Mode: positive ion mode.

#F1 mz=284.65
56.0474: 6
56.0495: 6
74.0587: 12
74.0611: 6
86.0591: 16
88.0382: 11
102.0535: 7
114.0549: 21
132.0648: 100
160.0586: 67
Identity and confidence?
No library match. No formula scored well. Low-mass fragments fit 56.0495 C3H6N+. tR 9.1 min.

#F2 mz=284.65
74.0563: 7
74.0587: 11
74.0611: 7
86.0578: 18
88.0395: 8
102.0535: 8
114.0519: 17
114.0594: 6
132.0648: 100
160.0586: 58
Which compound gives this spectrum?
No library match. No formula scored well. tR 9.1 min.

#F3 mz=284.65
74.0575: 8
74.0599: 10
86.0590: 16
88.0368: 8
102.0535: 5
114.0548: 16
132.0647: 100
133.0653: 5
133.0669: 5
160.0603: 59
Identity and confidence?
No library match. No formula scored well. Low-mass fragments fit 74.0599 C3H8NO+. tR 9.1 min.

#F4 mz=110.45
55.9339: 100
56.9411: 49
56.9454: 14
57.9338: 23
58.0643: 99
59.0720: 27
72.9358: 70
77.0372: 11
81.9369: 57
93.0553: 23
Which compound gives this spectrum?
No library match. No formula scored well. tR 9.1 min.

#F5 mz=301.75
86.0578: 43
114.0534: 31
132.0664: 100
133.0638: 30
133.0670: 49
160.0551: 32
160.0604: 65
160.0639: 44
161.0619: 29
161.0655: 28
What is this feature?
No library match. No formula scored well. tR 9.1 min.

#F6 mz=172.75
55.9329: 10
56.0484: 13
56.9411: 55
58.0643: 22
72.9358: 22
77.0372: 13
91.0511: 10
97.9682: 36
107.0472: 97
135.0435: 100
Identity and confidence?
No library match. No formula scored well. tR 9.1 min.

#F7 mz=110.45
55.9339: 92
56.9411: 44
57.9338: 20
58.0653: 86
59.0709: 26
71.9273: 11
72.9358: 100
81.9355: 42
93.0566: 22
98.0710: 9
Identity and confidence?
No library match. No formula scored well. tR 9.1 min.

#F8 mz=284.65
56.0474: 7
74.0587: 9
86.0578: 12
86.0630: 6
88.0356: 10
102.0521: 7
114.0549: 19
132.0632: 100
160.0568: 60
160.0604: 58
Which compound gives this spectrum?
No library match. No formula scored well. tR 9.1 min.

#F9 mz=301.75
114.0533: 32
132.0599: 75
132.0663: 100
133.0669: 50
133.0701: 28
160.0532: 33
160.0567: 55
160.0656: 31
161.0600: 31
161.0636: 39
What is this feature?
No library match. No formula scored well. tR 9.1 min.

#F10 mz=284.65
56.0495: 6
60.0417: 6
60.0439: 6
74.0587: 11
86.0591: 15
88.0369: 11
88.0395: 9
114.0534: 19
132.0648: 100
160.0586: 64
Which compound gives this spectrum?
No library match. No formula scored well. Low-mass fragments fit 56.0495 C3H6N+. tR 9.1 min.

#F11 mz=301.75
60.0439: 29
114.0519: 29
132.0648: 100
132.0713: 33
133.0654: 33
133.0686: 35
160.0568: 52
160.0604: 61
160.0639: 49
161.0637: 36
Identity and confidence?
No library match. No formula scored well. tR 9.1 min.

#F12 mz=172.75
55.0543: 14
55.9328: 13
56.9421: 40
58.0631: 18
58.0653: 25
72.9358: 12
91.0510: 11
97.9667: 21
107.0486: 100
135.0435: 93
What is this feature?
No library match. No formula scored well. tR 9.1 min.

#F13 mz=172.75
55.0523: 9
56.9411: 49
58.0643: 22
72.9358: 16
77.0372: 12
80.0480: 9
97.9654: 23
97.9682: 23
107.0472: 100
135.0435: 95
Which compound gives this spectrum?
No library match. No formula scored well. tR 9.1 min.

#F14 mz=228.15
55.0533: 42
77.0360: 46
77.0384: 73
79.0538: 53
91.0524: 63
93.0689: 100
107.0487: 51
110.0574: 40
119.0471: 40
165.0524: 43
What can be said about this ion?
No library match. No formula scored well. Low-mass fragments fit 79.0538 C6H7+, 77.0384 C6H5+. tR 9.1 min.

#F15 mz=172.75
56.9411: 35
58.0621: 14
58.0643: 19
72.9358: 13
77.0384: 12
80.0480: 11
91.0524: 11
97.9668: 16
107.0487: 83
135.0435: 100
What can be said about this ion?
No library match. No formula scored well. tR 9.1 min.

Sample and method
Source given for the study: Water
Preparation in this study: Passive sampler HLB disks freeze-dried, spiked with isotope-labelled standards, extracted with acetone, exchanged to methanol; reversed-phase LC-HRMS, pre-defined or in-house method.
Material: drinking water passive sampler extract
Method: in-house method, reversed-phase LC-HRMS
Tags: Network
